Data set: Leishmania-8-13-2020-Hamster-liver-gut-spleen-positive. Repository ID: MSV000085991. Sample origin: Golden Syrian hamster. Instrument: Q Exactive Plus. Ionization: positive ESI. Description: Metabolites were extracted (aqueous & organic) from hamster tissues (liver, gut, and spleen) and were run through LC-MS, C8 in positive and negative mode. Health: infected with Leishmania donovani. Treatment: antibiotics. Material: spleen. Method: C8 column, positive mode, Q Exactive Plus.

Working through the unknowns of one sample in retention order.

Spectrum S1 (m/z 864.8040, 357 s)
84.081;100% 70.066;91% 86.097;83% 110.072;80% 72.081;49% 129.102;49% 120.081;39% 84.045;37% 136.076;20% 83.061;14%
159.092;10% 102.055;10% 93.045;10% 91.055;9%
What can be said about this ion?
Low-mass fragments fit 159.092 C10H11N2+, 120.081 C8H10N+, 102.055 C4H8NO2+, 93.045 C5H5N2+, 91.055 C7H7+, 86.097 C5H12N+, 84.081 C5H10N+, 84.045 C4H6NO+, 83.061 C4H7N2+, 72.081 C4H10N+, 70.066 C4H8N+.

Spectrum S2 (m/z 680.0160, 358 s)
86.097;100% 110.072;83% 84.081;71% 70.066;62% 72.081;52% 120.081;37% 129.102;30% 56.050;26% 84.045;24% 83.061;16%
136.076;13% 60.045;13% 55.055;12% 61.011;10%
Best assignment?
Low-mass fragments fit 120.081 C8H10N+, 86.097 C5H12N+, 84.081 C5H10N+, 84.045 C4H6NO+, 83.061 C4H7N2+, 72.081 C4H10N+, 70.066 C4H8N+, 60.045 C2H6NO+, 56.050 C3H6N+, 55.055 C4H7+.

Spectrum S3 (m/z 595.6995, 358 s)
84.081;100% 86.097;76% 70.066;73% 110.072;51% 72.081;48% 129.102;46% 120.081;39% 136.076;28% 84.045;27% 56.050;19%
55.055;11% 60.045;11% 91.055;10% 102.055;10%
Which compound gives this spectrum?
Low-mass fragments fit 120.081 C8H10N+, 110.072 C5H8N3+, 102.055 C4H8NO2+, 91.055 C7H7+, 86.097 C5H12N+, 84.081 C5H10N+, 84.045 C4H6NO+, 72.081 C4H10N+, 70.066 C4H8N+, 60.045 C2H6NO+, 56.050 C3H6N+, 55.055 C4H7+.

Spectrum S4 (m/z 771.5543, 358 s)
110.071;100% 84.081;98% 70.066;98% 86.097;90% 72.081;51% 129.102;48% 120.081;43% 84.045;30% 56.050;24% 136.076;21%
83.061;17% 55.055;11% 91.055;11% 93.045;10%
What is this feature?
Low-mass fragments fit 120.081 C8H10N+, 110.071 C5H8N3+, 93.045 C5H5N2+, 91.055 C7H7+, 86.097 C5H12N+, 84.081 C5H10N+, 84.045 C4H6NO+, 83.061 C4H7N2+, 72.081 C4H10N+, 70.066 C4H8N+, 56.050 C3H6N+, 55.055 C4H7+.

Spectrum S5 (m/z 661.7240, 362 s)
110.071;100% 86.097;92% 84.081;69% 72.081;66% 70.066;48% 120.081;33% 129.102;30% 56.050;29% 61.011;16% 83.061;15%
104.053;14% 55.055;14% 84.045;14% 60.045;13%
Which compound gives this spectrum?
Low-mass fragments fit 120.081 C8H10N+, 110.071 C5H8N3+, 86.097 C5H12N+, 84.081 C5H10N+, 84.045 C4H6NO+, 83.061 C4H7N2+, 72.081 C4H10N+, 70.066 C4H8N+, 60.045 C2H6NO+, 56.050 C3H6N+, 55.055 C4H7+.

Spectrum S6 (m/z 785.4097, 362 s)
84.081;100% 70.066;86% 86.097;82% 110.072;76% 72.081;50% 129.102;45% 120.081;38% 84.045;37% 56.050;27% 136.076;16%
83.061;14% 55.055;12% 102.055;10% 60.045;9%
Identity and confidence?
Low-mass fragments fit 120.081 C8H10N+, 110.072 C5H8N3+, 102.055 C4H8NO2+, 86.097 C5H12N+, 84.081 C5H10N+, 84.045 C4H6NO+, 83.061 C4H7N2+, 72.081 C4H10N+, 70.066 C4H8N+, 60.045 C2H6NO+, 56.050 C3H6N+, 55.055 C4H7+.

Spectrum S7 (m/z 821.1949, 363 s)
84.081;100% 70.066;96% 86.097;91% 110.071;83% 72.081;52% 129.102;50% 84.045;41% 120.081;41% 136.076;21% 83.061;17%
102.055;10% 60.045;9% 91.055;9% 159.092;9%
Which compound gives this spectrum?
Low-mass fragments fit 159.092 C10H11N2+, 120.081 C8H10N+, 110.071 C5H8N3+, 102.055 C4H8NO2+, 91.055 C7H7+, 86.097 C5H12N+, 84.081 C5H10N+, 84.045 C4H6NO+, 83.061 C4H7N2+, 72.081 C4H10N+, 70.066 C4H8N+, 60.045 C2H6NO+.

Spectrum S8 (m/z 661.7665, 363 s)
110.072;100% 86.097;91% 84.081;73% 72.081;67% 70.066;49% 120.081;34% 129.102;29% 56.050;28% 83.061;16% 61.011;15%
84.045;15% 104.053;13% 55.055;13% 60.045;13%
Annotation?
Low-mass fragments fit 120.081 C8H10N+, 110.072 C5H8N3+, 86.097 C5H12N+, 84.081 C5H10N+, 84.045 C4H6NO+, 83.061 C4H7N2+, 72.081 C4H10N+, 70.066 C4H8N+, 60.045 C2H6NO+, 56.050 C3H6N+, 55.055 C4H7+.
